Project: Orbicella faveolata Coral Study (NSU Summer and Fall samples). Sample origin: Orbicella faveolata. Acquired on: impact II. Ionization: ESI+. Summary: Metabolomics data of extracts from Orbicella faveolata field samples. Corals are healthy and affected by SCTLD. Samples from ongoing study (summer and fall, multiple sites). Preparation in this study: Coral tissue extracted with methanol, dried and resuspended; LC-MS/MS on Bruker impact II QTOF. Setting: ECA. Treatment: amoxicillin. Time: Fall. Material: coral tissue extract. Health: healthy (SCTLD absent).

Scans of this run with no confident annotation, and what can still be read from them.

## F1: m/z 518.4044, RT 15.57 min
(104.1069; 100) (C5H14NO+)
(105.1100; 5)
(132.1018; 22) (C6H14NO2+)
(518.4039; 44) (precursor)
Assignment: Tentatively LDGCC 18:0, CCCCCCCCCCCCCCCCCC(=O)OCC(O)COC(OCC[N+](C)(C)C)C(=O)[O-] or a related isomer (C28H55NO7, [M+H]+). Estimated probability 0.63.
Chance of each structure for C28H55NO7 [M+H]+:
- LDGCC 18:0, CCCCCCCCCCCCCCCCCC(=O)OCC(O)COC(OCC[N+](C)(C)C)C(=O)[O-]: 0.63
- other: 0.37

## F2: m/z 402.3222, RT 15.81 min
(119.0356; 3)
(136.0617; 100) (C5H6N5+)
(171.1379; 98)
(402.3224; 61) (precursor)
Assignment: Likely formula C23H39N5O ([M+H]+, ion C23H40N5O+). Estimated probability 0.87.
Chance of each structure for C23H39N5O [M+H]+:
- CCCCCCCCCCCCCCCCCC(=O)Nc1ncnc2nc[nH]c12 (in silico): 0.21
- other: 0.79

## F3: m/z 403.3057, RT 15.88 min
(136.0617; 33)
(171.1378; 100) (C10H19O2+)
Assignment: Tentative composition C22H43O6+. This scan alone may not settle the call. Estimated probability 0.71.
Chance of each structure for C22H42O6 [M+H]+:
- Triethylene glycol bis(2-ethylhexanoate), CCCCC(CC)C(=O)OCCOCCOCCOC(=O)C(CC)CCCC: 0.21
- CCCCC(CC)C(=O)OC(C)OCCOC(C)OC(=O)C(CC)CCCC: 0.03
- other: 0.76

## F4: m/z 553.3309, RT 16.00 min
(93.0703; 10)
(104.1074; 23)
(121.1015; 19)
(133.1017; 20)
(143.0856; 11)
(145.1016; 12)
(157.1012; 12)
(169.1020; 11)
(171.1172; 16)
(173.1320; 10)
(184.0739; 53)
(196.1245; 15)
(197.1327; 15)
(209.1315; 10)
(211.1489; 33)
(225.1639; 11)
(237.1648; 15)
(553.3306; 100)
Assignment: By mass alone: 173.1320 C13H17+, 171.1172 C13H15+, 157.1012 C12H13+, 145.1016 C11H13+, 143.0856 C11H11+, 133.1017 C10H13+, 121.1015 C9H13+, 104.1074 C5H14NO+, 93.0703 C7H9+. Possible markers: 104.1074 (choline).

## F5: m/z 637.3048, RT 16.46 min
(83.0489; 7) (C5H7O+)
(133.1006; 3)
(147.1167; 30) (C11H15+)
(163.0154; 6) (C5H8O4P+)
(175.0158; 2)
(189.1635; 4) (C14H21+)
(239.0467; 16) (C11H12O4P+)
(260.9924; 4) (C5H11O8P2+)
(295.1103; 5)
(337.0234; 100)
(393.0860; 73) (C15H23O8P2+)
(469.1178; 11) (C21H27O8P2+ (C12H24 lost))
(525.1802; 24) (C25H35O8P2+ (C8H16 lost))
(581.2426; 29) (C29H43O8P2+ (C4H8 lost))
(637.3032; 95) (precursor)
Assignment: Tentatively CC(C)(C)c1ccc(OP2(=O)OCC3(CO2)COP(=O)(Oc2ccc(C(C)(C)C)cc2C(C)(C)C)OC3)c(C(C)(C)C)c1 (C33H50O8P2, [M+H]+). Estimated probability 0.63.
Chance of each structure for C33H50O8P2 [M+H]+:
- CC(C)(C)c1ccc(OP2(=O)OCC3(CO2)COP(=O)(Oc2ccc(C(C)(C)C)cc2C(C)(C)C)OC3)c(C(C)(C)C)c1: 0.63
- other: 0.37

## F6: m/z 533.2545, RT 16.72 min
(251.1536; 2)
(459.2516; 2)
(471.2561; 4) (C32H31N4+ (CH2O3 lost))
(477.2662; 2)
(486.2041; 3)
(487.2484; 4) (C32H31N4O+ (CH2O2 lost))
(489.2626; 2)
(500.2205; 13) (C32H28N4O2+•)
(505.2612; 7) (C32H33N4O2+ (CO lost))
(515.2445; 64) (C33H31N4O2+ (H2O lost))
(533.2538; 100) (precursor)
Assignment: Likely formula C33H32N4O3 ([M+H]+, ion C33H33N4O3+). Estimated probability 0.80.

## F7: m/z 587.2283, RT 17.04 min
(105.0696; 4) (C8H9+)
(121.1012; 10) (C9H13+)
(133.1015; 4) (C10H13+)
(135.1164; 7) (C10H15+)
(147.0816; 6)
(157.1008; 3) (C12H13+)
(159.1169; 2) (C12H15+)
(175.1488; 3) (C13H19+)
(455.2229; 7)
(483.2179; 15)
(511.2139; 16) (C33H27N4O2+ (C2H4O3 lost))
(527.2070; 7) (C33H27N4O3+ (C2H4O2 lost))
(543.2380; 6) (C34H31N4O3+ (CO2 lost))
(567.4170; 8)
(587.2275; 100) (precursor)
Assignment: Tentative composition C35H31N4O5+. This scan alone may not settle the call. Estimated probability 0.64.
Chance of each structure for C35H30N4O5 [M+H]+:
- C=CC1=C(C)c2cc3[nH]c(c(C=CC(=O)O)c3C)c3c4nc(cc5[nH]c(cc1n2)c(C)c5C=C)C(C)=C4C(=O)C3C(=O)OC: 0.23
- other: 0.77

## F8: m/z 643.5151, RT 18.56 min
(69.0700; 4)
(81.0700; 9) (C6H9+)
(91.0543; 5) (C7H7+)
(95.0856; 12) (C7H11+)
(97.1015; 7) (C7H13+)
(109.1013; 7) (C8H13+)
(119.0857; 7) (C9H11+)
(126.0321; 5) (C2H9NO3P+)
(147.1169; 2)
(245.2259; 4)
(262.2530; 74) (C18H32N+)
(280.2634; 31) (C18H34NO+)
(500.4834; 34) (C34H62NO+ (C2H10NO4P lost))
(518.4916; 100) (C34H64NO2+ (C2H8NO3P lost))
(625.5052; 17) (C36H70N2O4P+ (H2O lost))
(643.5150; 24) (precursor)
Assignment: Likely formula C36H71N2O5P ([M+H]+, ion C36H72N2O5P+). Estimated probability 0.73.
Chance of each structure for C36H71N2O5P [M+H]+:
- CCCCCCCCCC=CCCC=CC(O)C(COP(=O)(O)CCN)NC(=O)CCCCCCCCCCCCCCC: 0.57
- other: 0.43

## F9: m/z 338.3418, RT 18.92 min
(69.0700; 7) (C5H9+)
(79.0547; 3) (C6H7+)
(81.0701; 7) (C6H9+)
(83.0857; 15) (C6H11+)
(86.0601; 3) (C4H8NO+)
(93.0701; 6) (C7H9+)
(95.0858; 8) (C7H11+)
(97.1014; 13) (C7H13+)
(100.0761; 7) (C5H10NO+)
(107.0856; 5) (C8H11+)
(109.1015; 5) (C8H13+)
(114.0917; 6) (C6H12NO+)
(121.1015; 5) (C9H13+)
(128.1072; 3) (C7H14NO+)
(135.1169; 5) (C10H15+)
(303.3048; 8) (C22H39+ (H2O + NH3 lost))
(321.3155; 20) (C22H41O+ (NH3 lost))
(338.3418; 100) (precursor)
Assignment: Likely formula C22H43NO ([M+H]+, ion C22H44NO+). Estimated probability 0.95.

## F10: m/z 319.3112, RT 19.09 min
(135.0921; 5) (C8H11N2+ (C13H28 lost))
(207.1854; 3) (C13H23N2+ (C8H16 lost))
(221.2016; 25) (C14H25N2+ (C7H14 lost))
(235.2172; 26) (C15H27N2+ (C6H12 lost))
(249.2334; 2) (C16H29N2+ (C5H10 lost))
(319.3100; 100) (precursor)
Assignment: Tentative composition C21H39N2+. Estimated probability 0.71.

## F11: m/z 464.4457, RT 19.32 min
(105.0700; 4) (C8H9+)
(184.2061; 100) (C12H26N+)
(202.2173; 10) (C12H28NO+)
(464.4451; 38) (precursor)
Assignment: Tentative composition C30H58NO2+. Estimated probability 0.87.

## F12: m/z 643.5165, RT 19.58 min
(81.0703; 10) (C6H9+)
(91.0545; 5) (C7H7+)
(95.0855; 10) (C7H11+)
(97.1016; 9) (C7H13+)
(109.1018; 6) (C8H13+)
(119.0860; 7) (C9H11+)
(133.1019; 5) (C10H13+)
(147.1170; 3)
(184.0737; 2)
(245.2271; 4) (C18H29+)
(262.2538; 74) (C18H32N+)
(280.2647; 31) (C18H34NO+)
(500.4846; 34) (C34H62NO+ (C2H10NO4P lost))
(518.4939; 100) (C34H64NO2+ (C2H8NO3P lost))
(625.5087; 19) (C36H70N2O4P+ (H2O lost))
(643.5179; 25) (precursor)
Assignment: Likely formula C36H71N2O5P ([M+H]+, ion C36H72N2O5P+). Estimated probability 0.73.
Chance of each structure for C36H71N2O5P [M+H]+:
- CCCCCCCCCC=CCCC=CC(O)C(COP(=O)(O)CCN)NC(=O)CCCCCCCCCCCCCCC: 0.57
- other: 0.43

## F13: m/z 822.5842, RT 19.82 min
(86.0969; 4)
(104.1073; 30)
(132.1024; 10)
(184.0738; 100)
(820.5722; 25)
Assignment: By mass alone: 132.1024 C6H14NO2+, 104.1073 C5H14NO+. Possible markers: 104.1073 (choline).

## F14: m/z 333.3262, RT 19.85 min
(135.0920; 5) (C8H11N2+ (C14H30 lost))
(149.1073; 2) (C9H13N2+ (C13H28 lost))
(163.1237; 1)
(219.1863; 1)
(221.2018; 22) (C14H25N2+ (C8H16 lost))
(235.2174; 11) (C15H27N2+ (C7H14 lost))
(249.2333; 20) (C16H29N2+ (C6H12 lost))
(275.2485; 1) (C18H31N2+ (C4H10 lost))
(318.3045; 3)
(331.3116; 5)
(333.3271; 100) (precursor)
Assignment: Likely formula C22H40N2 ([M+H]+, ion C22H41N2+). This scan alone may not settle the call. Estimated probability 0.73.
Chance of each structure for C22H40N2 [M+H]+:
- 2,3-dimethyl-5,6-dioctylpyrazine, CCCCCCCCc1nc(C)c(C)nc1CCCCCCCC: 0.15
- 2,5-dimethyl-3,6-dioctylpyrazine, CCCCCCCCc1nc(C)c(CCCCCCCC)nc1C: 0.10
- 2,6-dimethyl-3,5-dioctylpyrazine, CCCCCCCCc1nc(CCCCCCCC)c(C)nc1C: 0.06
- 2,5-dimethyl-4,6-dioctylpyrimidine, CCCCCCCCc1nc(C)nc(CCCCCCCC)c1C: 0.04
- other: 0.65

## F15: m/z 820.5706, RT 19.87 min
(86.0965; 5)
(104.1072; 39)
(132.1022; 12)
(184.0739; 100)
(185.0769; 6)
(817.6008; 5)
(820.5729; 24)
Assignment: By mass alone: 132.1022 C6H14NO2+, 104.1072 C5H14NO+, 86.0965 C5H12N+. Possible markers: 104.1072 (choline).

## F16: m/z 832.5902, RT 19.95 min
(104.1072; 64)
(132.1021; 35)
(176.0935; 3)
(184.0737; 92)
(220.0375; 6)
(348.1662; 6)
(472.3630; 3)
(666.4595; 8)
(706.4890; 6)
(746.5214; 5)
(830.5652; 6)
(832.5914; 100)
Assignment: By mass alone: 132.1021 C6H14NO2+, 104.1072 C5H14NO+. Possible markers: 104.1072 (choline).

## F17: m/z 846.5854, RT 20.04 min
(104.1070; 88) (C5H14NO+)
(132.1020; 32) (C6H14NO2+)
(184.0734; 9)
(846.5870; 100) (precursor)
Assignment: Tentative composition C52H80NO8+.

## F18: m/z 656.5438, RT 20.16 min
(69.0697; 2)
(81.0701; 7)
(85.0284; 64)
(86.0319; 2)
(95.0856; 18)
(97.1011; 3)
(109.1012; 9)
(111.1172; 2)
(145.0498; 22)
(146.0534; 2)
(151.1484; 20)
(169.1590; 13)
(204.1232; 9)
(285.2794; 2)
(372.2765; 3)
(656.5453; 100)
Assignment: By mass alone: 169.1590 C11H21O+, 151.1484 C11H19+, 109.1012 C8H13+, 95.0856 C7H11+, 85.0284 C4H5O2+, 81.0701 C6H9+.

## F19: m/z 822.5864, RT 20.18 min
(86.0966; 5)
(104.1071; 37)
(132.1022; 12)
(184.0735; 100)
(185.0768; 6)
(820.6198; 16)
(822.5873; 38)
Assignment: By mass alone: 132.1022 C6H14NO2+, 104.1071 C5H14NO+. Possible markers: 104.1071 (choline).

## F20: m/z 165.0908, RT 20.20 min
(79.0542; 5) (C6H7+ (C4H6O2 lost))
(91.0543; 11) (C7H7+ (C3H6O2 lost))
(107.0495; 14) (C7H7O+ (C3H6O lost))
(165.0913; 100) (precursor)
Assignment: Likely formula C10H12O2 ([M+H]+, ion C10H13O2+). Estimated probability 0.90.
Chance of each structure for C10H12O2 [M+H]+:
- 4-Methyl-2-phenyl-1,3-dioxolane, CC1COC(c2ccccc2)O1: 0.32
- Eugenol, C=CCc1ccc(O)c(OC)c1: 0.06
- 2-phenyl-1,3-dioxane, c1ccc(C2OCCCO2)cc1: 0.05
- other: 0.57

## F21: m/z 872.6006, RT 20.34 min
(86.0966; 4) (C5H12N+)
(104.1072; 79) (C5H14NO+)
(105.1105; 5)
(132.1021; 31) (C6H14NO2+)
(133.1054; 2)
(178.1078; 6) (C7H16NO4+)
(544.3651; 6) (C32H50NO6+)
(593.2781; 2)
(872.6042; 100) (precursor)
Assignment: Tentative composition C54H82NO8+.

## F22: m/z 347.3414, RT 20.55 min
(136.0993; 4) (C8H12N2+•)
(149.1073; 2) (C9H13N2+ (C14H30 lost))
(221.2023; 1)
(233.2020; 1) (C15H25N2+ (C8H18 lost))
(235.2173; 29) (C15H27N2+ (C8H16 lost))
(249.2328; 25) (C16H29N2+ (C7H14 lost))
(332.3200; 4) (C22H40N2+•)
(345.3281; 5)
(347.3427; 100) (precursor)
Assignment: Tentative composition C23H43N2+. Estimated probability 0.71.

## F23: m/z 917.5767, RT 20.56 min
(347.3421; 6) (C23H43N2+)
(503.2442; 7)
(521.2547; 5)
(552.2737; 11) (C35H38NO5+)
(565.2460; 11) (C33H33N4O5+)
(579.2612; 21) (C34H35N4O5+)
(607.2549; 14) (C35H35N4O6+)
(639.2822; 21) (C36H39N4O7+)
(799.5513; 2)
(885.5529; 7) (C55H73N4O6+ (CH4O lost))
(917.5784; 100) (precursor)
Assignment: Likely formula C56H76N4O7 ([M+H]+, ion C56H77N4O7+). This scan alone may not settle the call. Estimated probability 0.74.
Chance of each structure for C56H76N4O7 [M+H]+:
- C=Cc1c(C)c2cc3nc(c4c5nc(cc6[nH]c(cc1[nH]2)c(C)c6CC)C(C)=C5C(=O)OC4(OC)C(=O)OC)C(CCC(=O)OCC=C(C)CCCC(C)CCCC(C)CCCC(C)C)C3C: 0.29
- C=Cc1c2[nH]c(c1C)C=C1N=C(C(=C(O)C(=O)OC)C3=NC(=CC4=NC(=C2)C(C)=C4CC)C(C)=C3C(=O)OC)C(CCC(=O)OCC=C(C)CCCC(C)CCCC(C)CCCC(C)C)C1C: 0.20
- other: 0.51

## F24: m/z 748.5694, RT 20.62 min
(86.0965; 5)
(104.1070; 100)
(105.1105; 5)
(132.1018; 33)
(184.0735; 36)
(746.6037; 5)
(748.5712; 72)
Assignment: By mass alone: 104.1070 C5H14NO+, 86.0965 C5H12N+. Possible markers: 104.1070 (choline). Tentative formulas, best first: C44H78NO8+ (86% of fragment height).

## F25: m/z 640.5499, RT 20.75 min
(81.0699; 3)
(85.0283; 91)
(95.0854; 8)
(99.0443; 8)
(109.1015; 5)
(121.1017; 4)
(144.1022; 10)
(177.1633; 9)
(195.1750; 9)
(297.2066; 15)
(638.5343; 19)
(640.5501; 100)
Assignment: Tentative formulas, best first: C38H74NO6+ (100% of fragment height). Assuming C38H74NO6+: main product ions: 297.2066 C17H29O4+, 195.1750 C13H23O+, 177.1633 C13H21+, 121.1017 C9H13+, 109.1015 C8H13+, 99.0443 C5H7O2+, 95.0854 C7H11+, 85.0283 C4H5O2+.
